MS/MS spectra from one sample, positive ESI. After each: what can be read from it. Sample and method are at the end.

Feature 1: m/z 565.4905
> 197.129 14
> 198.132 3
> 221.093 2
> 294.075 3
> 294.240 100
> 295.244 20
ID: Ranked ion formulas (unconfirmed): C34H65N2O4+ (83% of fragment height). RT = 10.4 min

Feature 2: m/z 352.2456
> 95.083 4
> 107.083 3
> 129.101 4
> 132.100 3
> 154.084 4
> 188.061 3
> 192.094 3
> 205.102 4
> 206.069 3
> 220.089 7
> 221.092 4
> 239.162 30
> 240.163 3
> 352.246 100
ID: Ion C18H35NNaO4+, likely [M+Na]+ of C18H35NO4; structure open. Likely class: Carboxylic acids and derivatives. Another ion of the same compound would help confirm this. RT = 9.8 min.
Peak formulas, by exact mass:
- m/z 132.100 C6H14NO2+
- m/z 352.246 C18H35NNaO4+ precursor

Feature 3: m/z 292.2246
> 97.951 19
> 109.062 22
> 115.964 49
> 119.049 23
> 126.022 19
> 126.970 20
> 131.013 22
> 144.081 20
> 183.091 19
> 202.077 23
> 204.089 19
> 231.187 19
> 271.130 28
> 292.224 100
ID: Composition C16H31NNaO2+; not identified further. Another ion of the same compound would help confirm this. Some main peaks are unassigned, so the spectrum may be mixed. RT = 9.9 min

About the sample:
Organism or sample type: Photorhabdus or Xenorhabdus
MS platform: impact
Preparation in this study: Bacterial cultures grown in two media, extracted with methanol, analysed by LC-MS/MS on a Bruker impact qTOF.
Extract: methanol
Material: bacterial culture extract
Method: Bruker impact qTOF LC-MS/MS
Study: PhotoXeno Thai screen
